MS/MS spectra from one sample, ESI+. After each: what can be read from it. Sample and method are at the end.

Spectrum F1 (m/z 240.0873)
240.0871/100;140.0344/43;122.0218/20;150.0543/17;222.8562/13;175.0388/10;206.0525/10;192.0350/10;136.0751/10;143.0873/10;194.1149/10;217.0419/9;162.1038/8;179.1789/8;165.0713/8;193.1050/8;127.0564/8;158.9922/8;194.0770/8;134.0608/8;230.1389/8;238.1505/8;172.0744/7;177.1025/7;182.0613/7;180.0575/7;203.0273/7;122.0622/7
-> Ion formula probably C11H14NO5+. This scan alone may not settle the call. Retention 0.7 min.

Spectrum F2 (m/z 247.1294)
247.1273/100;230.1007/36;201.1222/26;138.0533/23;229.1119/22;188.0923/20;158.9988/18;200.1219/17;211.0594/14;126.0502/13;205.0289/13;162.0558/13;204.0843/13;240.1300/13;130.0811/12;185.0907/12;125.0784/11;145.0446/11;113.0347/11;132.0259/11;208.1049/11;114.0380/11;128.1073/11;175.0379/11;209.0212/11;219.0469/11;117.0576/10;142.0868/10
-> Ion formula C10H19N2O5+; adduct and structure open. This scan alone may not settle the call. Retention 0.7 min.

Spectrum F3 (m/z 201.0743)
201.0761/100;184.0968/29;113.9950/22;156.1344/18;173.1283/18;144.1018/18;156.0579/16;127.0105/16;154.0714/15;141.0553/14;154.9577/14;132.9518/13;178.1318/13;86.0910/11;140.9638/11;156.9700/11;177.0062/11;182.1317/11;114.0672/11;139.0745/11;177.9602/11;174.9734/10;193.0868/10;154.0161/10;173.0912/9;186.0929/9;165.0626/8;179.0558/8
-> Not annotated. Retention 0.6 min.

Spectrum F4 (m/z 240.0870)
140.0335/100 C6H6NO3+;240.0860/98 C11H14NO5+ precursor;150.0512/19;221.0955/17;222.0709/17;127.0510/15;101.0577/13;194.0822/13 C10H12NO3+ (CH2O2 lost);126.0898/12;235.0705/11;122.0231/10 C6H4NO2+;151.0091/10;157.0706/10;178.0417/10;125.0569/9;181.0881/9;196.0731/9;216.9966/9;117.0708/9 C9H9+;181.0574/9;219.0182/9;224.0912/9;153.0499/9;182.0804/9 C9H12NO3+ (C2H2O2 lost);193.1573/9;238.0702/9;119.0497/8 C8H7O+;172.0317/8
-> C11H14NO5+; most likely C11H13NO5 as [M+H]+. No structure assigned. Retention 0.7 min.

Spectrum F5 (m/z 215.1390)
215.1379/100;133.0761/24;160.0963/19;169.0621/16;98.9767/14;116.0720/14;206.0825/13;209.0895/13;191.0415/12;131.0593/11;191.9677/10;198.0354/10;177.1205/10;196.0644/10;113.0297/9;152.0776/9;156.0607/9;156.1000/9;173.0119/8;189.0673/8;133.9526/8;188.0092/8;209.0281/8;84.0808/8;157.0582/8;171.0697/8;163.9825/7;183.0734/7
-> Ion formula probably C10H19N2O3+. Retention 0.7 min.

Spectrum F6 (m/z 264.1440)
246.1329/100 C11H20NO5+ (H2O lost);200.1284/43 C10H18NO3+ (CH2O2 + H2O lost);264.1406/34;218.1363/25;246.0941/23;228.1199/19;131.0556/17;132.1011/16 C6H14NO2+;98.0961/13 C6H12N+;109.1021/12 C8H13+;114.0628/11;245.0520/9;128.1085/9;157.0591/9;227.1075/8;247.0990/8;128.0861/7;200.0888/7;130.9462/7;93.0670/6;174.1079/6;182.0968/6;248.1280/6;237.0853/6;129.1005/6;145.0787/6;186.0920/6;206.0679/6
-> C11H22NO6+; most likely C11H21NO6 as [M+H]+. No structure assigned. Class: Carboxylic acids and derivatives. Retention 0.7 min.

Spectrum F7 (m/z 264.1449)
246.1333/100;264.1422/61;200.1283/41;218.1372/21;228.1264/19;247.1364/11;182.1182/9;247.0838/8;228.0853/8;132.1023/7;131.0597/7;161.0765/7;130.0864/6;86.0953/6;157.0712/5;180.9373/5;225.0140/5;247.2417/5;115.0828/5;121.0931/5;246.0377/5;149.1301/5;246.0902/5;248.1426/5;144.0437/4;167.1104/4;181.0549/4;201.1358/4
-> Precursor loses H2O to 246.1333, CH2O2 + H2O to 200.1283. Ranked ion formulas (unconfirmed): C11H22NO6+ (38% of fragment height). If right, neutral C11H21NO6, [M+H]+. Under C11H22NO6+: peaks explained: 246.1333 C11H20NO5+, 200.1283 C10H18NO3+, 182.1182 C10H16NO2+, 144.0437 C9H6NO+, 132.1023 C6H14NO2+, 130.0864 C6H12NO2+. Retention 0.7 min.

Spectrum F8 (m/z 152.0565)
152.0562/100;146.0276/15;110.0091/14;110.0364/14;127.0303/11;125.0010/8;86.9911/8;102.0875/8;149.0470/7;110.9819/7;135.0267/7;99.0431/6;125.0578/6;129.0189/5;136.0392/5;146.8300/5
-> Ion formula C5H6N5O+; adduct and structure open. This scan alone may not settle the call. Retention 0.7 min.

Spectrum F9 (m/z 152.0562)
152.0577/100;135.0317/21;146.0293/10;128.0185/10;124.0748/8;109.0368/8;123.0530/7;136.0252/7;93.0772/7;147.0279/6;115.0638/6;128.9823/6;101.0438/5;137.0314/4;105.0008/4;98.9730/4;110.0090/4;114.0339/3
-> Ion formula C5H6N5O+; adduct and structure open. This scan alone may not settle the call. Retention 0.7 min.

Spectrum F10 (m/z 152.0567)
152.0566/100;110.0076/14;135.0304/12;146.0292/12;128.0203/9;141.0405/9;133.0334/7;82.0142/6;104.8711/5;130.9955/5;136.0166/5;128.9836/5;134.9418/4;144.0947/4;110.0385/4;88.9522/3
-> Ion formula probably C5H6N5O+. Retention 0.7 min.

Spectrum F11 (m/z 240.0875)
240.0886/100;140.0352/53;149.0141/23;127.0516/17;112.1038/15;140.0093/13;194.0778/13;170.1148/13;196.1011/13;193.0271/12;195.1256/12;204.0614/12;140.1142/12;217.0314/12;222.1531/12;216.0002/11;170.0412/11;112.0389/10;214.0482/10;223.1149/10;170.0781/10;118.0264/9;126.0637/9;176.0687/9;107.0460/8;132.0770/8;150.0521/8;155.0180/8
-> Fragments with one fitting formula: 112.0389 C5H6NO2+. Retention 0.7 min.

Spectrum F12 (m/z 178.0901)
178.0895/100 C7H16NO2S+ precursor;133.0318/60 C5H9O2S+ (C2H7N lost);132.0846/19 C6H14NS+ (CH2O2 lost);130.0860/13 C6H12NO2+ (CH4S lost);85.0810/7;167.0546/5;128.0698/4 C6H10NO2+ (CH6S lost);132.9940/4;102.0555/4 C4H8NO2+ (C3H8S lost);135.0300/4;160.0775/4;134.0479/4;150.0534/4;166.0714/4;99.0389/4;130.9660/4;143.1125/4;86.9889/3;149.0158/3;133.0843/3;142.0581/3;124.0277/3;116.0694/3;117.9337/3;149.0562/3;160.0985/3;106.0015/2
-> C7H16NO2S+; most likely C7H15NO2S as [M+H]+. No structure assigned. Class: Carboxylic acids and derivatives. Retention 0.6 min.
Possible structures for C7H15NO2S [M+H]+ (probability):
2-(ethylamino)-4-methylsulfanylbutanoic acid, CCNC(CCSC)C(=O)O 0.15
other 0.85

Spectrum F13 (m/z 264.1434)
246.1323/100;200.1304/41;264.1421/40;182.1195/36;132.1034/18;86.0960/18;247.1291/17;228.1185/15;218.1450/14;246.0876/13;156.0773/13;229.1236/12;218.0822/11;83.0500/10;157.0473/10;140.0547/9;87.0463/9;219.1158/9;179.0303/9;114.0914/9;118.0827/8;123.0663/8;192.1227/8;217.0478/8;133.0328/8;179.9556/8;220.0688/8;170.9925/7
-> Ion formula C11H22NO6+; adduct and structure open. This scan alone may not settle the call. Retention 0.7 min.

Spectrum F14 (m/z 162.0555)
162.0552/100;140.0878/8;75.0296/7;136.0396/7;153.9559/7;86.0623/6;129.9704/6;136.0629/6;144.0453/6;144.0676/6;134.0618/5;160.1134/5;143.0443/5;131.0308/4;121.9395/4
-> Ion formula probably C9H8NO2+. This scan alone may not settle the call. Retention 0.6 min.

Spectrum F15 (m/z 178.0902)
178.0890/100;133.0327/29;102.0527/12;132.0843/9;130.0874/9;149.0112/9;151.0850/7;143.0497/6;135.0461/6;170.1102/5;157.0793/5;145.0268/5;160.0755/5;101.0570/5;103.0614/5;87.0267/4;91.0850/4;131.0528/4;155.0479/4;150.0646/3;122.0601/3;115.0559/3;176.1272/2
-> Ion formula probably C7H16NO2S+. This scan alone may not settle the call. Retention 0.6 min.

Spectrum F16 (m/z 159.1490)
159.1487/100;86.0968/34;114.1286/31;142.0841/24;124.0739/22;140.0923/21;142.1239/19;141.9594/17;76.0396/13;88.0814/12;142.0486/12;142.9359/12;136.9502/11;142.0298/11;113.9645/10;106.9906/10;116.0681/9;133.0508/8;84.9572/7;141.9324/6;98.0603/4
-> C8H19N2O+; most likely C8H18N2O as [M+H]+. No structure assigned. Retention 0.6 min.

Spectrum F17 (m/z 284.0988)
152.0560/100 C5H6N5O+;153.0608/12;247.2377/11;84.0801/8 C5H10N+;163.1500/7;97.0650/6 C6H9O+;166.0859/6;199.1673/6;265.2498/5;130.0844/5;135.0254/5;282.1045/5;157.1259/4;264.2376/4;95.0835/4;187.1089/4;248.2422/4;114.0528/4;139.1168/4;195.1743/4;241.9543/4;268.0726/3;154.0529/3;237.0872/3;136.0267/3;257.0585/3;177.1501/3;277.2693/3
-> C10H14N5O5+; most likely C10H13N5O5 as [M+H]+. No structure assigned. Retention 0.7 min.
Possible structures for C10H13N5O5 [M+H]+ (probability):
Crotonoside, Nc1nc(O)nc2c1ncn2C1OC(CO)C(O)C1O 0.10
other 0.90

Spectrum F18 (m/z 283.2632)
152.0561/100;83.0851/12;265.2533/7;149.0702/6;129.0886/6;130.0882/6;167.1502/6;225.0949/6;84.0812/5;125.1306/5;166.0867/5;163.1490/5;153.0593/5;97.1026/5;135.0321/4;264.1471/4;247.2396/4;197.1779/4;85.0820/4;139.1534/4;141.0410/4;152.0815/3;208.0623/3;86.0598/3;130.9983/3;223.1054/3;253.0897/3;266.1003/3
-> Ion formula probably C18H35O2+. Some main peaks are unassigned, so the spectrum may be mixed. Retention 0.7 min.

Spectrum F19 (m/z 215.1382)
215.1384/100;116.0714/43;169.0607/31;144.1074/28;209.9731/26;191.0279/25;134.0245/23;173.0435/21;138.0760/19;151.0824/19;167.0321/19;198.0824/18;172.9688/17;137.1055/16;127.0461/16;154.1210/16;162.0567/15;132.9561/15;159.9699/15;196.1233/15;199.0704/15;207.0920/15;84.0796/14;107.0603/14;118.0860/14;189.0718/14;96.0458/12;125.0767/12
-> Ion formula probably C10H19N2O3+. This scan alone may not settle the call. Some main peaks are unassigned, so the spectrum may be mixed. Retention 0.7 min.

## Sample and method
Sample origin: Mus musculus
Instrument: maXis
Study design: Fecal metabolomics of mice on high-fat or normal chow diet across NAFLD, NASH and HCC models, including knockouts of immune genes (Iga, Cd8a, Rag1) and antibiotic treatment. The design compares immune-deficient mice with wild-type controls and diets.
Sample metadata: treatment: normal chow diet; health: no IgA; extract: ethanol-water (9:1); strain: FVB; antibiotics: none; time: 4 months; material: feces; method: reverse phase C18, ESI positive, maXis Impact HD
Dataset: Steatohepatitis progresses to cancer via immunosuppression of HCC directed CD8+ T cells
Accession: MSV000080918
